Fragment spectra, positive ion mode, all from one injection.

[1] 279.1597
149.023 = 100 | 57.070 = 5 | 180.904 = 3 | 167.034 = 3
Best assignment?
Tentatively MEHP, CCCCC(CC)COC(=O)c1ccccc1C(=O)O (C16H22O4, [M+H]+). Likely class: Benzene and substituted derivatives.
Possible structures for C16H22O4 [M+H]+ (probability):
- MEHP, CCCCC(CC)COC(=O)c1ccccc1C(=O)O: 65%
- Octyl hydrogen phthalate, CCCCCCCCOC(=O)c1ccccc1C(=O)O: 4%
- other: 31%
Peak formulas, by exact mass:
- 149.023 C8H5O3+
- 57.070 C4H9+

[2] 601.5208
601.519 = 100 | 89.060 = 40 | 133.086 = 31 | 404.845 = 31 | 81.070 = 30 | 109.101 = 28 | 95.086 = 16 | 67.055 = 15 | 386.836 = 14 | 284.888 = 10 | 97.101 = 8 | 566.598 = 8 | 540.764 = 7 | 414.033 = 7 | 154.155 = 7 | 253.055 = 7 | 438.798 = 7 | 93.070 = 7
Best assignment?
Low-mass fragments fit 133.086 C6H13O3+, 109.101 C8H13+, 97.101 C7H13+, 95.086 C7H11+, 93.070 C7H9+, 89.060 C4H9O2+, 81.070 C6H9+, 67.055 C5H7+. No formula scored well. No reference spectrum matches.

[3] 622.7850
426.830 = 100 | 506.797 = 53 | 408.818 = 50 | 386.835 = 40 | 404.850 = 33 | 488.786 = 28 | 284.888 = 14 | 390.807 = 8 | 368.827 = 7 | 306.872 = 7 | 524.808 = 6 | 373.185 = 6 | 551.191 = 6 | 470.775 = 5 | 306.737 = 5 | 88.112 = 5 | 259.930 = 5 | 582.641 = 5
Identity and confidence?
Reads as inorganic or metal-containing ion.

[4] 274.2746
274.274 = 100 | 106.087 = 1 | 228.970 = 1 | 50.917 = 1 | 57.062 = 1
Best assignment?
Ion formula C16H36NO2+; adduct and structure open.

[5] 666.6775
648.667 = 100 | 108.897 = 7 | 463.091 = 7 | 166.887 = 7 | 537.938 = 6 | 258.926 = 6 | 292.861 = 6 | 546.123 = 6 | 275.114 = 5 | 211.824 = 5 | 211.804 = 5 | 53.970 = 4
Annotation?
Likely the lipid Cer 43:0;O2 (C43H87NO3, [M+H]+).
Peak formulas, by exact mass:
- 648.667 C43H86NO2+

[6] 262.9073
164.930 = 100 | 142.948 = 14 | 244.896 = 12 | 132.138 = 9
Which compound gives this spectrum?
Reads as inorganic or metal-containing ion.

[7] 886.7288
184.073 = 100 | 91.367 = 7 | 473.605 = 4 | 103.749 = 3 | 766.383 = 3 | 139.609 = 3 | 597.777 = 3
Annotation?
Ion C51H101NO8P+, likely [M+H]+ of C51H100NO8P; structure open. Likely class: Glycerophospholipids.
Peak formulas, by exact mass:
- 184.073 C5H15NO4P+

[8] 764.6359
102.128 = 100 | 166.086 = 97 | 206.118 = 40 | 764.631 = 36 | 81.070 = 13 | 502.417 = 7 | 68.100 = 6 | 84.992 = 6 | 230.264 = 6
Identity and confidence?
Low-mass fragments fit 102.128 C6H16N+, 81.070 C6H9+. No formula scored well. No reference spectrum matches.

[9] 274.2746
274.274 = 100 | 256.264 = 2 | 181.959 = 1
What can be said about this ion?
Best ion formula, uncertain: C16H36NO2+. This scan alone may not settle the call.
Peak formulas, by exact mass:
- 274.274 C16H36NO2+ (precursor)
- 256.264 C16H34NO+

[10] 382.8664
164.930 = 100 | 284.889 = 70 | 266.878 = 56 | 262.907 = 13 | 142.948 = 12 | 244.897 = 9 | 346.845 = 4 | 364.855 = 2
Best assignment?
Reads as inorganic or metal-containing ion.

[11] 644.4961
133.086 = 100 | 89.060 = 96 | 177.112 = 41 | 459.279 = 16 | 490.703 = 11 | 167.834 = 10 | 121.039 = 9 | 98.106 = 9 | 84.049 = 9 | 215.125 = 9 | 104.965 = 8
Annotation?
Ion C32H70NO11+, likely [M+NH4]+ of C32H66O11; structure open. Likely class: Organooxygen compounds.
Possible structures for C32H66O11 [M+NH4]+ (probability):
- CCCCCCCCCCCCOCCOCCOCCOCCOCCOCCOCCOCCOCCOCCO: 37%
- CC(C)CC(C)CC(CC(C)C)OCCOCCOCCOCCOCCOCCOCCOCCOCCOCCO: 6%
- CCCCCCCCCCC(C)OCCOCCOCCOCCOCCOCCOCCOCCOCCOCCO (in silico): 4%
- other: 53%
Peak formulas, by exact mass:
- 459.279 C20H43O11+
- 177.112 C8H17O4+
- 133.086 C6H13O3+
- 89.060 C4H9O2+

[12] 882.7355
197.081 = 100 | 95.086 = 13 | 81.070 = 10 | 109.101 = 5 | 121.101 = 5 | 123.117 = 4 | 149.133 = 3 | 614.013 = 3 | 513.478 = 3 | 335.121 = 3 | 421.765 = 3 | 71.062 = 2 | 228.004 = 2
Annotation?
Likely Ubiquinol, COc1c(O)c(C)c(CC=C(C)CCC=C(C)CCC=C(C)CCC=C(C)CCC=C(C)CCC=C(C)CCC=C(C)CCC=C(C)CCC=C(C)CCC=C(C)C)c(O)c1OC (C59H92O4, [M+NH4]+). Likely class: Prenol lipids.
Possible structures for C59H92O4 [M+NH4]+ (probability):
- Ubiquinol, COc1c(O)c(C)c(CC=C(C)CCC=C(C)CCC=C(C)CCC=C(C)CCC=C(C)CCC=C(C)CCC=C(C)CCC=C(C)CCC=C(C)CCC=C(C)C)c(O)c1OC: 74%
- other: 26%
Peak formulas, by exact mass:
- 197.081 C10H13O4+ from *Cc1c(C)c(O)c(OC)c(OC)c1O
- 123.117 C9H15+ from *C=C(C)CCC=C(C)C
- 121.101 C9H13+
- 109.101 C8H13+
- 95.086 C7H11+
- 81.070 C6H9+

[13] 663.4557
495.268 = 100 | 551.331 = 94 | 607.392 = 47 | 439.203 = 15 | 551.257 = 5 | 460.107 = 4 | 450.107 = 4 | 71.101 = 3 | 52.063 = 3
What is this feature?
Likely Tris(2,4-di-tert-butylphenyl)phosphate, CC(C)(C)c1ccc(OP(=O)(Oc2ccc(C(C)(C)C)cc2C(C)(C)C)Oc2ccc(C(C)(C)C)cc2C(C)(C)C)c(C(C)(C)C)c1 (C42H63O4P, [M+H]+). Likely class: Organic phosphoric acids and derivatives.
Possible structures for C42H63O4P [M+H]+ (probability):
- Tris(2,4-di-tert-butylphenyl)phosphate, CC(C)(C)c1ccc(OP(=O)(Oc2ccc(C(C)(C)C)cc2C(C)(C)C)Oc2ccc(C(C)(C)C)cc2C(C)(C)C)c(C(C)(C)C)c1: 80%
- tris(3,5-ditert-butylphenyl) phosphate, CC(C)(C)c1cc(OP(=O)(Oc2cc(C(C)(C)C)cc(C(C)(C)C)c2)Oc2cc(C(C)(C)C)cc(C(C)(C)C)c2)cc(C(C)(C)C)c1: 4%
- other: 16%
Peak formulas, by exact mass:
- 607.392 C38H56O4P+
- 551.331 C34H48O4P+
- 495.268 C30H40O4P+
- 439.203 C26H32O4P+

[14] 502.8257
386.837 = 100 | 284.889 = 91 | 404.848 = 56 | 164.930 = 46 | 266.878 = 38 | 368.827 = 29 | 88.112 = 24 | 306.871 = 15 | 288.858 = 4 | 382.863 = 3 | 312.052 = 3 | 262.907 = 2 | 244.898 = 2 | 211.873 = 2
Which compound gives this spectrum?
Reads as inorganic or metal-containing ion.

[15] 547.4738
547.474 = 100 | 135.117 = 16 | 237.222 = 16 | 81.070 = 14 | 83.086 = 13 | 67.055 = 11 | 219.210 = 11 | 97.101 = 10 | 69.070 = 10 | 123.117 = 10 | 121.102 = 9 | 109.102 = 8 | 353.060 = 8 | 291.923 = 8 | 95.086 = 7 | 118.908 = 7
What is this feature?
Best ion formula, uncertain: C35H63O4+.
Peak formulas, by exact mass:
- 547.474 C35H63O4+ (precursor)
- 237.222 C16H29O+
- 135.117 C10H15+
- 123.117 C9H15+
- 121.102 C9H13+
- 109.102 C8H13+
- 97.101 C7H13+
- 95.086 C7H11+
- 83.086 C6H11+
- 81.070 C6H9+
- 69.070 C5H9+
- 67.055 C5H7+

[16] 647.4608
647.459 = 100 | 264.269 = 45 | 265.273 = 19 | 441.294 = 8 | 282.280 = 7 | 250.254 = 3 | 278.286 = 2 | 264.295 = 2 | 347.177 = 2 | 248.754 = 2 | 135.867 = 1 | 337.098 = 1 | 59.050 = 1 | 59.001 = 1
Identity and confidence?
Best ion formula, uncertain: C42H64O3P+. This scan alone may not settle the call.

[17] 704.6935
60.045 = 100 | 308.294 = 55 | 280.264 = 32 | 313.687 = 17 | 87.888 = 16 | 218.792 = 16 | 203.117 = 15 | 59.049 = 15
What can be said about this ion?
Ranked ion formulas (unconfirmed): C46H90NO3+ 0.79. Under C46H90NO3+: main product ions: 308.294 C20H38NO+, 280.264 C18H34NO+, 60.045 C2H6NO+, 59.049 C3H7O+. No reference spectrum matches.

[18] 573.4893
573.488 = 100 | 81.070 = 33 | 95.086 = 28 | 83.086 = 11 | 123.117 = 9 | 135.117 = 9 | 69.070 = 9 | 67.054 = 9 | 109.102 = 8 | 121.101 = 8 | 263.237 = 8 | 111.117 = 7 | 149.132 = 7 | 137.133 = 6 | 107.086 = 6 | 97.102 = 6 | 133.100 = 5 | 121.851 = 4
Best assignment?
Best ion formula, uncertain: C37H65O4+. This spectrum alone may not be enough to confirm it.
Peak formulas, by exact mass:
- 573.488 C37H65O4+ (precursor)
- 263.237 C18H31O+
- 149.132 C11H17+
- 137.133 C10H17+
- 135.117 C10H15+
- 123.117 C9H15+
- 121.101 C9H13+
- 111.117 C8H15+
- 109.102 C8H13+
- 107.086 C8H11+
- 97.102 C7H13+
- 95.086 C7H11+
- 83.086 C6H11+
- 81.070 C6H9+
- 69.070 C5H9+
- 67.054 C5H7+

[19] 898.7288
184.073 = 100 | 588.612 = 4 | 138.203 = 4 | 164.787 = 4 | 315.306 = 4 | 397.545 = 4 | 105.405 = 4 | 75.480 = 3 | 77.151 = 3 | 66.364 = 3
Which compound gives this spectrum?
Ion C52H101NO8P+, likely [M+H]+ of C52H100NO8P; structure open. Likely class: Glycerophospholipids.
Peak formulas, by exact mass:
- 184.073 C5H15NO4P+

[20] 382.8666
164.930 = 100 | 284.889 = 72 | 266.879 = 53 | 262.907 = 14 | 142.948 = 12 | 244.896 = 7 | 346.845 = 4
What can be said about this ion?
Reads as inorganic or metal-containing ion.

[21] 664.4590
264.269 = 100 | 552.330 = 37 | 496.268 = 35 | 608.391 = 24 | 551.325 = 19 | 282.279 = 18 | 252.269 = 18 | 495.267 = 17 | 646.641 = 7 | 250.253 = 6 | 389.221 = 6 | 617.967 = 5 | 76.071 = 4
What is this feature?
Ion formula C42H64O4P+; adduct and structure open. What was isolated is the M+1 isotope of that ion.

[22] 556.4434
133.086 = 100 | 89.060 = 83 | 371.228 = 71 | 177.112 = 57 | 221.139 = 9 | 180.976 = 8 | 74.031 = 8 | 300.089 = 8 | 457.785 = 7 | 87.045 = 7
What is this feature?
Likely Octaethylene glycol monododecyl ether, CCCCCCCCCCCCOCCOCCOCCOCCOCCOCCOCCOCCO or a close isomer (C28H58O9, [M+NH4]+). Likely class: Organooxygen compounds.
Possible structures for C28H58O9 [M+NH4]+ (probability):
- Octaethylene glycol monododecyl ether, CCCCCCCCCCCCOCCOCCOCCOCCOCCOCCOCCOCCO: 74%
- other: 26%
Peak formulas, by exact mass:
- 371.228 C16H35O9+
- 221.139 C10H21O5+
- 177.112 C8H17O4+
- 133.086 C6H13O3+
- 89.060 C4H9O2+
- 87.045 C4H7O2+

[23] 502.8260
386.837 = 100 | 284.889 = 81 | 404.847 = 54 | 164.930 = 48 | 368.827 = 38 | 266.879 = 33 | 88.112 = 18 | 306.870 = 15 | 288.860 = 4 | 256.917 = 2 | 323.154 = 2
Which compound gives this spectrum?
Reads as inorganic or metal-containing ion.

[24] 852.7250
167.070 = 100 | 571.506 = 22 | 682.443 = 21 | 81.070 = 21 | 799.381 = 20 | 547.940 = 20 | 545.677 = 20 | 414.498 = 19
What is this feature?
Best ion formula, uncertain: C58H94NO3+.

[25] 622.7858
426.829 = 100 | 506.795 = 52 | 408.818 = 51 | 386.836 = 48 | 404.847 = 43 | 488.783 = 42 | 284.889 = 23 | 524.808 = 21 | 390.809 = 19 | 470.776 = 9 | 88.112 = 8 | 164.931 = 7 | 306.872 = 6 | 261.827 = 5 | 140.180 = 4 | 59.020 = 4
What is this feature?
Reads as inorganic or metal-containing ion.

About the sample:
Source: Homo sapiens
Mass spectrometer: Thermo Q Exactive Orbitrap
Sample metadata: strain: 22Rv1; genotype: THEM6 knockout 1 (CRISPR); extract: butanol-methanol 1:1; material: prostate cancer cells; condition: 22rv1_T6_KO1; chromatography: Reversed phase; Acquity CSH C18 (100 x 2.1mm, 1.7um)
Title: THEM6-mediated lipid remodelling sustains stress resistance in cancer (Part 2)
